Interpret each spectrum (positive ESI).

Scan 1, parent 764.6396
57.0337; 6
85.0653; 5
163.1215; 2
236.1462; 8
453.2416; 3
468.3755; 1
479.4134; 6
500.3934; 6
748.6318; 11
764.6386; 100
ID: Best ion formula, uncertain: C46H86NO7+. A better scan would help confirm this. Retention 13.7 min.

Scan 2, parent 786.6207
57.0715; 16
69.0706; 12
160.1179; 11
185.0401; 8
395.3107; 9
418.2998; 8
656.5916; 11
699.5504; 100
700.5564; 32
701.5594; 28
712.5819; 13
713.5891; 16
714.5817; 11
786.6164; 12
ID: Low-mass fragments fit 69.0706 C5H9+. Formula: undetermined. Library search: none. Retention 13.7 min.

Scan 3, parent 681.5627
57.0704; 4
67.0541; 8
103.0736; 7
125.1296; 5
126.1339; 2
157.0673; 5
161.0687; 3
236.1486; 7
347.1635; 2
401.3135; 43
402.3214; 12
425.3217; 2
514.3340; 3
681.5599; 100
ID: Low-mass fragments fit 67.0541 C5H7+, 57.0704 C4H9+. Formula: undetermined. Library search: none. Retention 13.7 min.

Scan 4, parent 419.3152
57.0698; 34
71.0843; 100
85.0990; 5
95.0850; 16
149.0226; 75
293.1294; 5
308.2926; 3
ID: Low-mass fragments fit 95.0850 C7H11+, 57.0698 C4H9+. Formula: undetermined. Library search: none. Retention 13.7 min.

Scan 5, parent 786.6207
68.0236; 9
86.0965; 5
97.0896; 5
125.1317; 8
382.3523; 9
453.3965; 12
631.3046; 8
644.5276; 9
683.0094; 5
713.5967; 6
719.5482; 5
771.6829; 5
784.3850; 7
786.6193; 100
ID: Low-mass fragments fit 125.1317 C9H17+, 86.0965 C5H12N+, 68.0236 C2H2N3+. Formula: undetermined. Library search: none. Retention 13.7 min.

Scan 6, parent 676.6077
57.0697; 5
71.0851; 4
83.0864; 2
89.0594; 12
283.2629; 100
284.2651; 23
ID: Ranked ion formulas (unconfirmed): C39H82NO7+, score 0.60. Under C39H82NO7+: main product ions: 283.2629 C18H35O2+, 57.0697 C4H9+. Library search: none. Retention 13.7 min.

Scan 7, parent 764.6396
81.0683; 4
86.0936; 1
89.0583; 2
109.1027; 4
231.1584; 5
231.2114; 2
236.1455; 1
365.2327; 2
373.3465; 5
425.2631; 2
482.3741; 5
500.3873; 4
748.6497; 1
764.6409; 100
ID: Best ion formula, uncertain: C46H86NO7+. A better scan would help confirm this. Retention 13.8 min.

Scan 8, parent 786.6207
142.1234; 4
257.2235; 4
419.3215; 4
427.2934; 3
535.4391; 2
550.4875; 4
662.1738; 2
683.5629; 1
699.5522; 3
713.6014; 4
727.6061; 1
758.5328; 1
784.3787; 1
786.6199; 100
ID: Best ion formula, uncertain: C46H85NNaO7+. Another ion of the same compound would help confirm this. (p = 0.72). Retention 13.9 min.
Annotated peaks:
786.6199: precursor
727.6061: C44H82NNaO5+•
713.6014: C44H82NaO5+ (loss of C2H3NO2)
683.5629: C44H75O5+
427.2934: C23H41NO6+•
142.1234: C8H16NO+

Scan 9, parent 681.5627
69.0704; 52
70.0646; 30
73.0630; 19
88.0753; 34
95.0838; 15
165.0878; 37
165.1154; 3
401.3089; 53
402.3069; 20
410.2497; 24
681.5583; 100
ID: Low-mass fragments fit 88.0753 C4H10NO+, 70.0646 C4H8N+, 69.0704 C5H9+. Formula: undetermined. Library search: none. Retention 13.7 min.

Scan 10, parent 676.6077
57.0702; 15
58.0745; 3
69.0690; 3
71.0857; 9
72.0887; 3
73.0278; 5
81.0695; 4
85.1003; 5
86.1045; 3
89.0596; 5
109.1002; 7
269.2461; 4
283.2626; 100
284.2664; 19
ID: Ranked ion formulas (unconfirmed): C39H82NO7+, score 0.74. Under C39H82NO7+: fragments: 283.2626 C18H35O2+, 109.1002 C8H13+, 85.1003 C6H13+, 81.0695 C6H9+, 73.0278 C3H5O2+, 71.0857 C5H11+, 57.0702 C4H9+. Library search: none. Retention 13.7 min.

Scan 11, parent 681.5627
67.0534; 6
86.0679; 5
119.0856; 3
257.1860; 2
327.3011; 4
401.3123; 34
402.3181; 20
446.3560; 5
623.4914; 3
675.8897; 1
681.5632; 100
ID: Low-mass fragments fit 119.0856 C9H11+, 67.0534 C5H7+. Formula: undetermined. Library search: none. Retention 13.7 min.

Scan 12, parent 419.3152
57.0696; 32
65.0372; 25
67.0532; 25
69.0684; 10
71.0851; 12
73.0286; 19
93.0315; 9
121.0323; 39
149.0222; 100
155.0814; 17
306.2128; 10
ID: The ion is C26H43O4+. A better scan would help confirm this. Retention 13.8 min.

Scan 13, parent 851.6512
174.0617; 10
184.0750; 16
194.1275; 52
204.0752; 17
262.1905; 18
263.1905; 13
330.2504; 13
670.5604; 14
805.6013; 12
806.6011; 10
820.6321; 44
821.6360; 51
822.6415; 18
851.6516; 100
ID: Formula: undetermined. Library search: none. Retention 13.9 min.

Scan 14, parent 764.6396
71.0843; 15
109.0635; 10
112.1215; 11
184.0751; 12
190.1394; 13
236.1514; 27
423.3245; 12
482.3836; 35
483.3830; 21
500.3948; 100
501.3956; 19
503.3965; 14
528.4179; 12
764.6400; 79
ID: Best ion formula, uncertain: C46H86NO7+. A better scan would help confirm this. (p = 0.72). Retention 13.9 min.
Annotated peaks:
764.6400: precursor
500.3948: C28H54NO6+
482.3836: C28H52NO5+

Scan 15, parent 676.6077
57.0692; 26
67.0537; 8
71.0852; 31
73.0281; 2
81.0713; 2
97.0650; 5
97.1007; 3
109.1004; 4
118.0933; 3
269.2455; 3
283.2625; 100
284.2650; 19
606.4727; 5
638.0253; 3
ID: Ranked ion formulas (unconfirmed): C39H82NO7+, score 0.78. Under C39H82NO7+: fragment formulas: 283.2625 C18H35O2+, 109.1004 C8H13+, 97.0650 C6H9O+, 71.0852 C5H11+, 67.0537 C5H7+, 57.0692 C4H9+. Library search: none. Retention 13.9 min.

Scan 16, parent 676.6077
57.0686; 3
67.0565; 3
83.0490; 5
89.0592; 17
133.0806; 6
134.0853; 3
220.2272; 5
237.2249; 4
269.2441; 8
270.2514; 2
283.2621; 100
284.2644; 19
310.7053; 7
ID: Low-mass fragments fit 89.0592 C4H9O2+. Ranked ion formulas (unconfirmed): C39H82NO7+, score 0.26. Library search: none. Retention 13.9 min.

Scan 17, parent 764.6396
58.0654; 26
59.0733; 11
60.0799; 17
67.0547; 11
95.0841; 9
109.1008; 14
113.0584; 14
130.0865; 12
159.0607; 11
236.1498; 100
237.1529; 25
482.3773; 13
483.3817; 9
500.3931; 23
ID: Best ion formula, uncertain: C46H86NO7+. (p = 0.57). Retention 13.8 min.
Annotated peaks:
500.3931: C28H54NO6+
236.1498: C10H22NO5+
109.1008: C8H13+
67.0547: C5H7+

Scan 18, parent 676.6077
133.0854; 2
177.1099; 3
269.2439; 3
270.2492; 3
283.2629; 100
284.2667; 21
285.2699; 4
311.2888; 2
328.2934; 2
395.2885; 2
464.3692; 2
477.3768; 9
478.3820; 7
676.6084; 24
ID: Ranked ion formulas (unconfirmed): C39H82NO7+, score 0.30. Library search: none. Retention 13.8 min.

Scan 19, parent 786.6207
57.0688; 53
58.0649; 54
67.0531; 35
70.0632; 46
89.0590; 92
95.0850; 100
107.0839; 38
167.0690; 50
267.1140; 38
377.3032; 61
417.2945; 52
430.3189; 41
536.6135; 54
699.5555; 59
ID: Low-mass fragments fit 95.0850 C7H11+, 89.0590 C4H9O2+, 58.0649 C3H8N+. Formula: undetermined. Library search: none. Retention 13.7 min.

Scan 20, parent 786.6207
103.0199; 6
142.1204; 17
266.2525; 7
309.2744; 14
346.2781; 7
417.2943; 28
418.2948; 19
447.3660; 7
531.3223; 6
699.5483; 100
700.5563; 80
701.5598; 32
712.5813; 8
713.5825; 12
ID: Best ion formula, uncertain: C46H85NNaO7+. Another ion of the same compound would help confirm this. Retention 13.9 min.

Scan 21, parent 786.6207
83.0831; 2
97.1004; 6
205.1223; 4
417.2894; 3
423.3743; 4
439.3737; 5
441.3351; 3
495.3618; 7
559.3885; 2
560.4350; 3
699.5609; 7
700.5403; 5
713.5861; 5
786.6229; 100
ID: Best ion formula, uncertain: C46H85NNaO7+. Another ion of the same compound would help confirm this. Retention 13.8 min.

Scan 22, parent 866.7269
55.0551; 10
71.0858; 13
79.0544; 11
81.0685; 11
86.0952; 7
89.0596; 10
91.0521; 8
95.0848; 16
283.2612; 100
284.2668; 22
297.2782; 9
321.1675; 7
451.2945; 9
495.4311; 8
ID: Low-mass fragments fit 95.0848 C7H11+, 89.0596 C4H9O2+, 79.0544 C6H7+, 71.0858 C5H11+. Formula: undetermined. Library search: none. Retention 13.8 min.

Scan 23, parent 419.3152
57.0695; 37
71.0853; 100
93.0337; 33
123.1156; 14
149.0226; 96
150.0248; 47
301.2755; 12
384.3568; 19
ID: Low-mass fragments fit 93.0337 C6H5O+, 71.0853 C5H11+, 57.0695 C4H9+. Formula: undetermined. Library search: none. Retention 13.8 min.

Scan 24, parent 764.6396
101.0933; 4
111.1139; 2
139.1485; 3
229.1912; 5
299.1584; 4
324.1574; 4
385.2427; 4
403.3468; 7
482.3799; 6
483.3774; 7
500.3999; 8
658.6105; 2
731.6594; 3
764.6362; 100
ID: Best ion formula, uncertain: C46H86NO7+. A better scan would help confirm this. Retention 13.7 min.

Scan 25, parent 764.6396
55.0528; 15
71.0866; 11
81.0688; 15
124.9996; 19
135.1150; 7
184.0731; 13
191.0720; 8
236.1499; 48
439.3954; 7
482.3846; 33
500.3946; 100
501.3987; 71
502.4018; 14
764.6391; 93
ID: Best ion formula, uncertain: C46H86NO7+. A better scan would help confirm this. (p = 0.71). Retention 13.7 min.
Annotated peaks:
764.6391: precursor
500.3946: C28H54NO6+
482.3846: C28H52NO5+
236.1499: C10H22NO5+

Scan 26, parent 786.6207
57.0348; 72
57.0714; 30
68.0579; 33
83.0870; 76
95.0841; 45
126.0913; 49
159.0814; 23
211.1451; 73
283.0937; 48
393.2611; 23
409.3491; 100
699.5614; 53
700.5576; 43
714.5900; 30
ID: Best ion formula, uncertain: C46H85NNaO7+. Another ion of the same compound would help confirm this. Retention 13.8 min.

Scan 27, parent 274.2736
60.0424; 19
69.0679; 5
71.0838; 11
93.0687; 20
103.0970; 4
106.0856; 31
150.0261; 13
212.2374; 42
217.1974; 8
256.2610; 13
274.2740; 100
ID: Likely formula C16H35NO2 ([M+H]+, ion C16H36NO2+). Retention 13.9 min.

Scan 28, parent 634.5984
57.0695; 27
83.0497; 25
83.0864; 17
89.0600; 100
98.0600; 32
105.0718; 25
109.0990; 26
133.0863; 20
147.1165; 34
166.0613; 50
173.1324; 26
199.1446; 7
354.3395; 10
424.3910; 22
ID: Low-mass fragments fit 173.1324 C13H17+, 147.1165 C11H15+, 133.0863 C6H13O3+, 98.0600 C5H8NO+, 89.0600 C4H9O2+, 83.0497 C5H7O+, 57.0695 C4H9+. Formula: undetermined. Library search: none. Retention 13.8 min.

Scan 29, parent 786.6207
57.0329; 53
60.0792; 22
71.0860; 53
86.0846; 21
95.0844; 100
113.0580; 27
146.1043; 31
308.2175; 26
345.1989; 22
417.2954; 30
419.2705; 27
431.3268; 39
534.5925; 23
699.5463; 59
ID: Best ion formula, uncertain: C46H85NNaO7+. Another ion of the same compound would help confirm this. Retention 13.9 min.

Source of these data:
Sample origin: Tunicata
Instrument: 6545 Q-TOF LC/MS
Study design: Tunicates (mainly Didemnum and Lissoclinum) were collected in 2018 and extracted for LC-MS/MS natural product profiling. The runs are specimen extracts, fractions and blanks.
Preparation in this study: Tunicate extracts, some SPE fractions, analysed on an Agilent 6545 Q-TOF LC/MS.
Sample: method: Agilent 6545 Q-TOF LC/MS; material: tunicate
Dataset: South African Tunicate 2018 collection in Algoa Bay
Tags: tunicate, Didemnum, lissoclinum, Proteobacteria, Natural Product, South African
